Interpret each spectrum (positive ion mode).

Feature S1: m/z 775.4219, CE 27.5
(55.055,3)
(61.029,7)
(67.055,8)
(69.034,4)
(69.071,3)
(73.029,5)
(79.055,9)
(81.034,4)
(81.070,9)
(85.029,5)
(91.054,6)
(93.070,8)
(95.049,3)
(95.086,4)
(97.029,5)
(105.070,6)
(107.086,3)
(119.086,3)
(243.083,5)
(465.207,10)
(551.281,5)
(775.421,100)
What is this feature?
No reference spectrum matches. Formula: undetermined. Small ions: 119.086 C9H11+, 107.086 C8H11+, 105.070 C8H9+, 97.029 C5H5O2+, 95.086 C7H11+, 95.049 C6H7O+, 93.070 C7H9+, 91.054 C7H7+, 85.029 C4H5O2+, 81.070 C6H9+, 81.034 C5H5O+, 79.055 C6H7+, 73.029 C3H5O2+.

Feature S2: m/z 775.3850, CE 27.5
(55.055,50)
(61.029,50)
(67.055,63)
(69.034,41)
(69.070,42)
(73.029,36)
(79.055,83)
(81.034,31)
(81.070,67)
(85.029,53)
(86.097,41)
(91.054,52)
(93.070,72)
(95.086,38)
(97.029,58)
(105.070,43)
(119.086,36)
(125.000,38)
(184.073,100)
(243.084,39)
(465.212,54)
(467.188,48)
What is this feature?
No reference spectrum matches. Formula: undetermined. Small ions: 119.086 C9H11+, 105.070 C8H9+, 97.029 C5H5O2+, 95.086 C7H11+, 93.070 C7H9+, 91.054 C7H7+, 86.097 C5H12N+, 81.070 C6H9+, 81.034 C5H5O+, 79.055 C6H7+, 73.029 C3H5O2+, 61.029 C2H5O2+.

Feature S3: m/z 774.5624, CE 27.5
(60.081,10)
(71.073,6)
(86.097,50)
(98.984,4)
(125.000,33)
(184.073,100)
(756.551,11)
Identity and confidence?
Likely formula C42H80NO9P ([M+H]+, ion C42H81NO9P+).
Peak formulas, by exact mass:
m/z 756.551 C42H79NO8P+ (H2O lost)
m/z 184.073 C5H15NO4P+
m/z 125.000 C2H6O4P+
m/z 86.097 C5H12N+
m/z 60.081 C3H10N+

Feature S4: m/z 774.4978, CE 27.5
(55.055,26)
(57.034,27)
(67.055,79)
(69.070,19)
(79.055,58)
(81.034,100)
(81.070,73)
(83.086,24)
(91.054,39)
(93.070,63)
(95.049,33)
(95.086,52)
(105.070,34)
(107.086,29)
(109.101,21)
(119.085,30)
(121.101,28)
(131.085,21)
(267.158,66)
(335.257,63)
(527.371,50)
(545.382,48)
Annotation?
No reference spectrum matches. Formula: undetermined. Small ions: 131.085 C10H11+, 121.101 C9H13+, 119.085 C9H11+, 109.101 C8H13+, 107.086 C8H11+, 105.070 C8H9+, 95.086 C7H11+, 95.049 C6H7O+, 93.070 C7H9+, 91.054 C7H7+, 83.086 C6H11+, 81.070 C6H9+, 81.034 C5H5O+, 79.055 C6H7+.

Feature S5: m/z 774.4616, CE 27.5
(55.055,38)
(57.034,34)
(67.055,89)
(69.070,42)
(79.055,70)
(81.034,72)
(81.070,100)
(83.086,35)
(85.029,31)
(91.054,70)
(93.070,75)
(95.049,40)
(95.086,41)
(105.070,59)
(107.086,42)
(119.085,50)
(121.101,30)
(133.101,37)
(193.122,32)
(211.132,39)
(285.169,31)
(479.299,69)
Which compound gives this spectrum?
Likely formula C39H64O14 ([M+NH4]+, ion C39H68NO14+).
Peak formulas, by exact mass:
m/z 479.299 C27H43O7+
m/z 285.169 C15H25O5+
m/z 211.132 C12H19O3+
m/z 193.122 C12H17O2+
m/z 133.101 C10H13+
m/z 121.101 C9H13+
m/z 119.085 C9H11+
m/z 107.086 C8H11+
m/z 105.070 C8H9+
m/z 95.086 C7H11+
m/z 95.049 C6H7O+
m/z 93.070 C7H9+
m/z 91.054 C7H7+
m/z 85.029 C4H5O2+
m/z 83.086 C6H11+
m/z 81.070 C6H9+
m/z 81.034 C5H5O+
m/z 79.055 C6H7+
m/z 69.070 C5H9+
m/z 67.055 C5H7+
m/z 57.034 C3H5O+
m/z 55.055 C4H7+

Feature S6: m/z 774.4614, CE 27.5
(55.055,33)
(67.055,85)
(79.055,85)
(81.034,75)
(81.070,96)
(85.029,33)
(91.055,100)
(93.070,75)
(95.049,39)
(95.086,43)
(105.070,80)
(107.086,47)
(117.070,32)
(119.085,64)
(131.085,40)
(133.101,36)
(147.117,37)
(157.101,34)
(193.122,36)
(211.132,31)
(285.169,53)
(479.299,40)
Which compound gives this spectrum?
Likely formula C39H64O14 ([M+NH4]+, ion C39H68NO14+).
Peak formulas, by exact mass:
m/z 479.299 C27H43O7+
m/z 285.169 C15H25O5+
m/z 211.132 C12H19O3+
m/z 193.122 C12H17O2+
m/z 157.101 C12H13+
m/z 147.117 C11H15+
m/z 133.101 C10H13+
m/z 131.085 C10H11+
m/z 119.085 C9H11+
m/z 117.070 C9H9+
m/z 107.086 C8H11+
m/z 105.070 C8H9+
m/z 95.086 C7H11+
m/z 95.049 C6H7O+
m/z 93.070 C7H9+
m/z 91.055 C7H7+
m/z 85.029 C4H5O2+
m/z 81.070 C6H9+
m/z 81.034 C5H5O+
m/z 79.055 C6H7+
m/z 67.055 C5H7+
m/z 55.055 C4H7+

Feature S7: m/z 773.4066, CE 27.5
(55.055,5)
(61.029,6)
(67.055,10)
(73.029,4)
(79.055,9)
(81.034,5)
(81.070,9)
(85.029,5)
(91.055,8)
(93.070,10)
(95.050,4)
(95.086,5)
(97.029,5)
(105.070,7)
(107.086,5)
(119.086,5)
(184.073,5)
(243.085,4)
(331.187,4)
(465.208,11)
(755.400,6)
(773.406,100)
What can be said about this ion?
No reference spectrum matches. Formula: undetermined. Small ions: 119.086 C9H11+, 105.070 C8H9+, 97.029 C5H5O2+, 95.086 C7H11+, 93.070 C7H9+, 91.055 C7H7+, 81.070 C6H9+, 79.055 C6H7+.

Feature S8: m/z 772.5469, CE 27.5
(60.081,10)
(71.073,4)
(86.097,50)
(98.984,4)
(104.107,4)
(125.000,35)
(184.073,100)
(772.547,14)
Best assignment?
Probably PC 34:3;O, C42H78NO9P, as [M+H]+.
Peak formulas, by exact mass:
m/z 772.547 C42H79NO9P+ precursor
m/z 184.073 C5H15NO4P+
m/z 125.000 C2H6O4P+
m/z 86.097 C5H12N+
m/z 60.081 C3H10N+

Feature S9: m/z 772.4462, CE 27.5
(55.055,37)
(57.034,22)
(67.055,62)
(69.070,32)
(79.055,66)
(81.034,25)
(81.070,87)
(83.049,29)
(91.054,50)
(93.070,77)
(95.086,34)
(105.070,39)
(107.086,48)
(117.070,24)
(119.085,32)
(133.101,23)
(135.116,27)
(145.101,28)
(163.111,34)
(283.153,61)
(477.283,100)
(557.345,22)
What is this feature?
Likely formula C39H62O14 ([M+NH4]+, ion C39H66NO14+).
Peak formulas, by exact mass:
m/z 477.283 C27H41O7+
m/z 283.153 C15H23O5+
m/z 163.111 C11H15O+
m/z 145.101 C11H13+
m/z 135.116 C10H15+
m/z 133.101 C10H13+
m/z 119.085 C9H11+
m/z 117.070 C9H9+
m/z 107.086 C8H11+
m/z 105.070 C8H9+
m/z 95.086 C7H11+
m/z 93.070 C7H9+
m/z 91.054 C7H7+
m/z 83.049 C5H7O+
m/z 81.070 C6H9+
m/z 81.034 C5H5O+
m/z 79.055 C6H7+
m/z 69.070 C5H9+
m/z 67.055 C5H7+
m/z 57.034 C3H5O+
m/z 55.055 C4H7+

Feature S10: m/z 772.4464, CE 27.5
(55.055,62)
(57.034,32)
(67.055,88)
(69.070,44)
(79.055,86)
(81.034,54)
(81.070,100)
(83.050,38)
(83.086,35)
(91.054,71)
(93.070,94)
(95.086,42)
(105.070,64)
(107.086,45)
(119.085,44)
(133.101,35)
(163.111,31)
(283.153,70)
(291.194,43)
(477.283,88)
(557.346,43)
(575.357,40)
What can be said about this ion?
Likely formula C39H62O14 ([M+NH4]+, ion C39H66NO14+).
Peak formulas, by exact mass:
m/z 575.357 C33H51O8+
m/z 477.283 C27H41O7+
m/z 283.153 C15H23O5+
m/z 163.111 C11H15O+
m/z 133.101 C10H13+
m/z 119.085 C9H11+
m/z 107.086 C8H11+
m/z 105.070 C8H9+
m/z 95.086 C7H11+
m/z 93.070 C7H9+
m/z 91.054 C7H7+
m/z 83.086 C6H11+
m/z 83.050 C5H7O+
m/z 81.070 C6H9+
m/z 81.034 C5H5O+
m/z 79.055 C6H7+
m/z 69.070 C5H9+
m/z 67.055 C5H7+
m/z 57.034 C3H5O+
m/z 55.055 C4H7+

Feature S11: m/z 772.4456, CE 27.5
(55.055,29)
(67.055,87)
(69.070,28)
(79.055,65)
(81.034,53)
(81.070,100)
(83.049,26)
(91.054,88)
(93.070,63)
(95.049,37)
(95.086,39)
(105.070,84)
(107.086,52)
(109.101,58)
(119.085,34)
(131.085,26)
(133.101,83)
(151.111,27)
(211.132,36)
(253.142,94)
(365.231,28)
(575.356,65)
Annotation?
Likely formula C39H62O14 ([M+NH4]+, ion C39H66NO14+).
Peak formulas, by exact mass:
m/z 575.356 C33H51O8+
m/z 365.231 C21H33O5+
m/z 253.142 C14H21O4+
m/z 211.132 C12H19O3+
m/z 151.111 C10H15O+
m/z 133.101 C10H13+
m/z 131.085 C10H11+
m/z 119.085 C9H11+
m/z 109.101 C8H13+
m/z 107.086 C8H11+
m/z 105.070 C8H9+
m/z 95.086 C7H11+
m/z 95.049 C6H7O+
m/z 93.070 C7H9+
m/z 91.054 C7H7+
m/z 83.049 C5H7O+
m/z 81.070 C6H9+
m/z 81.034 C5H5O+
m/z 79.055 C6H7+
m/z 69.070 C5H9+
m/z 67.055 C5H7+
m/z 55.055 C4H7+

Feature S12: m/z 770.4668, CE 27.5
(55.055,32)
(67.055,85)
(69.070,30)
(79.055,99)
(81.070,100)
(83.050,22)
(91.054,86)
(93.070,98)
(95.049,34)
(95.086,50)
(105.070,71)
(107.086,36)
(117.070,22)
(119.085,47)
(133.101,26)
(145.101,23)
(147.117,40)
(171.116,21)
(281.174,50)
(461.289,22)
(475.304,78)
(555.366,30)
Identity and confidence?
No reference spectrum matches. Formula: undetermined. Small ions: 171.116 C13H15+, 147.117 C11H15+, 145.101 C11H13+, 133.101 C10H13+, 119.085 C9H11+, 117.070 C9H9+, 107.086 C8H11+, 105.070 C8H9+, 95.086 C7H11+, 95.049 C6H7O+, 93.070 C7H9+, 91.054 C7H7+, 83.050 C5H7O+, 81.070 C6H9+, 79.055 C6H7+.

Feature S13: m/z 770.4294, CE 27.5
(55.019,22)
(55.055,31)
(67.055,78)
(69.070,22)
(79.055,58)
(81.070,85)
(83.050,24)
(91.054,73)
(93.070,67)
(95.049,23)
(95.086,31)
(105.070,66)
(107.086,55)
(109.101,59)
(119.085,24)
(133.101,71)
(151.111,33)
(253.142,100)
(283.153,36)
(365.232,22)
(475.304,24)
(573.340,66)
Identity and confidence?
Likely formula C39H60O14 ([M+NH4]+, ion C39H64NO14+).
Peak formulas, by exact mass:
m/z 573.340 C33H49O8+
m/z 475.304 C28H43O6+
m/z 365.232 C21H33O5+
m/z 283.153 C15H23O5+
m/z 253.142 C14H21O4+
m/z 151.111 C10H15O+
m/z 133.101 C10H13+
m/z 119.085 C9H11+
m/z 109.101 C8H13+
m/z 107.086 C8H11+
m/z 105.070 C8H9+
m/z 95.086 C7H11+
m/z 95.049 C6H7O+
m/z 93.070 C7H9+
m/z 91.054 C7H7+
m/z 83.050 C5H7O+
m/z 81.070 C6H9+
m/z 79.055 C6H7+
m/z 69.070 C5H9+
m/z 67.055 C5H7+
m/z 55.055 C4H7+
m/z 55.019 C3H3O+

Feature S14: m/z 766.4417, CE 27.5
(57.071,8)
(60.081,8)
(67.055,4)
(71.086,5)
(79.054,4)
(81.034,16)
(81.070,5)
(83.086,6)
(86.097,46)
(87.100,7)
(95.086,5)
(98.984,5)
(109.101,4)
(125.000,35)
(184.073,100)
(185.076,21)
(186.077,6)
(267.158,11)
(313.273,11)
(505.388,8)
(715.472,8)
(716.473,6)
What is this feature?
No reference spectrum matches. Formula: undetermined. Small ions: 95.086 C7H11+, 86.097 C5H12N+, 83.086 C6H11+, 81.070 C6H9+, 81.034 C5H5O+.

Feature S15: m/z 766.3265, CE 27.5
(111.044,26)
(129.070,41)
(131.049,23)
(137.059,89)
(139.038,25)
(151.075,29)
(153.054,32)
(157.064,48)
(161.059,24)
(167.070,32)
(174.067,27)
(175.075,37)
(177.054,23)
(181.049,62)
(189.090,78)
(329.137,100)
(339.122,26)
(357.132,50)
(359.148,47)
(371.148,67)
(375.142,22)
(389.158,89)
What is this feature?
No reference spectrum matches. Formula: undetermined. Small ions: 153.054 C8H9O3+, 139.038 C7H7O3+, 129.070 C10H9+, 111.044 C6H7O2+.

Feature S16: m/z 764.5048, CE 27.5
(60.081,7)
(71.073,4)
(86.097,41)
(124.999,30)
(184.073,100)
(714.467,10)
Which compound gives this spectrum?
Likely formula C39H74NO11P ([M+H]+, ion C39H75NO11P+).
Candidates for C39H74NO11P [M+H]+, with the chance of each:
CCCCCCCOC(=O)CCCCCCC(=O)CCC(COP(=O)([O-])OCC[N+](C)(C)C)OC(=O)CCCCCCC(=O)OCCCCCCC 0.48
other 0.52
Peak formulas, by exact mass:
m/z 714.467 C38H69NO9P+ (CH6O2 lost)
m/z 184.073 C5H15NO4P+
m/z 124.999 C2H6O4P+
m/z 86.097 C5H12N+
m/z 60.081 C3H10N+

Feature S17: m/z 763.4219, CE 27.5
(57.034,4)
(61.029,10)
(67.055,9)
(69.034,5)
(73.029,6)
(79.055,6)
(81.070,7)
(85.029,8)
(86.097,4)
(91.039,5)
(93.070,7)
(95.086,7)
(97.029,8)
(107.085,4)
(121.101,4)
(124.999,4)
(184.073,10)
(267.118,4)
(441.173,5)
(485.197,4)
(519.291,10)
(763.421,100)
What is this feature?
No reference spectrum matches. Formula: undetermined. Small ions: 121.101 C9H13+, 107.085 C8H11+, 97.029 C5H5O2+, 95.086 C7H11+, 93.070 C7H9+, 91.039 C3H7O3+, 86.097 C5H12N+, 85.029 C4H5O2+, 81.070 C6H9+, 79.055 C6H7+, 73.029 C3H5O2+.

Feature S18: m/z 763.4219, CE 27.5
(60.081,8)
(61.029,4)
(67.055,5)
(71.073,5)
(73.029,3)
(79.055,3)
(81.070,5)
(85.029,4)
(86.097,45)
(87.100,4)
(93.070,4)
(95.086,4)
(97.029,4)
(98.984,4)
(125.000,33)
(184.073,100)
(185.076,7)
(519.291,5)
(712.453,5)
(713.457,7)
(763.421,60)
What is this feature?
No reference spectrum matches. Formula: undetermined. Small ions: 86.097 C5H12N+, 81.070 C6H9+.

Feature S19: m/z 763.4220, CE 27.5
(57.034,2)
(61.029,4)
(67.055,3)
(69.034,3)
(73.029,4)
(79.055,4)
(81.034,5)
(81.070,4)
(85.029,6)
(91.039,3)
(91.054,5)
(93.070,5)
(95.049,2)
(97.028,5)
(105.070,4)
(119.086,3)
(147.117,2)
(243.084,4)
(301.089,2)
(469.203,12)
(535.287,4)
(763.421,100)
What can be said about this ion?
Ion formula probably C39H64NaO13+.
Peak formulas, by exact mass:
m/z 763.421 C39H64NaO13+ precursor
m/z 535.287 C27H44NaO9+
m/z 469.203 C21H34NaO10+
m/z 301.089 C11H18NaO8+
m/z 243.084 C9H16NaO6+
m/z 147.117 C11H15+
m/z 119.086 C9H11+
m/z 105.070 C8H9+
m/z 97.028 C5H5O2+
m/z 95.049 C6H7O+
m/z 93.070 C7H9+
m/z 91.054 C7H7+
m/z 91.039 C3H7O3+
m/z 85.029 C4H5O2+
m/z 81.070 C6H9+
m/z 81.034 C5H5O+
m/z 79.055 C6H7+
m/z 73.029 C3H5O2+
m/z 69.034 C4H5O+
m/z 67.055 C5H7+
m/z 61.029 C2H5O2+
m/z 57.034 C3H5O+

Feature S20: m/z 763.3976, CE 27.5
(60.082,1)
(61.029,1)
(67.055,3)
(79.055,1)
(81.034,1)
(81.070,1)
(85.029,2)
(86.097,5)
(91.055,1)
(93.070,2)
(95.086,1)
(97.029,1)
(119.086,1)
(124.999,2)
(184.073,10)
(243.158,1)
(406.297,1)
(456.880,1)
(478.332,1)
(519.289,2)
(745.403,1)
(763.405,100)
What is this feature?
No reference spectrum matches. Formula: undetermined. Small ions: 119.086 C9H11+, 97.029 C5H5O2+, 95.086 C7H11+, 93.070 C7H9+, 91.055 C7H7+, 86.097 C5H12N+, 85.029 C4H5O2+, 81.070 C6H9+, 67.055 C5H7+, 61.029 C2H5O2+.

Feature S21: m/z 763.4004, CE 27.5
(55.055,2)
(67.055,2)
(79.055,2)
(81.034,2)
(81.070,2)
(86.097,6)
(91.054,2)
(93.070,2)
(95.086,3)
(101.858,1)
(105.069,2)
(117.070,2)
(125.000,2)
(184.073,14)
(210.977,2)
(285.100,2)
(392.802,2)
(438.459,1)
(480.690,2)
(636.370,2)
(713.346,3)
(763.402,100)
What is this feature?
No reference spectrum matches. Formula: undetermined. Small ions: 117.070 C9H9+, 105.069 C8H9+, 95.086 C7H11+, 91.054 C7H7+, 86.097 C5H12N+, 81.034 C5H5O+.

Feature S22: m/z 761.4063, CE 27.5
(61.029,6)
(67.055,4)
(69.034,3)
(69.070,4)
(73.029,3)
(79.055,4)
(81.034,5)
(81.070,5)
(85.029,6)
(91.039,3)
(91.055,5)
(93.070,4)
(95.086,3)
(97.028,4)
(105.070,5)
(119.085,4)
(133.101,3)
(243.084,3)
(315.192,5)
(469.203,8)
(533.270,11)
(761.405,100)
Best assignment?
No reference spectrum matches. Formula: undetermined. Small ions: 133.101 C10H13+, 119.085 C9H11+, 105.070 C8H9+, 97.028 C5H5O2+, 95.086 C7H11+, 93.070 C7H9+, 91.055 C7H7+, 91.039 C3H7O3+, 85.029 C4H5O2+, 81.070 C6H9+, 81.034 C5H5O+, 73.029 C3H5O2+, 69.034 C4H5O+.

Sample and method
Study organism: Nerium oleander
Acquired on: Q Exactive
Data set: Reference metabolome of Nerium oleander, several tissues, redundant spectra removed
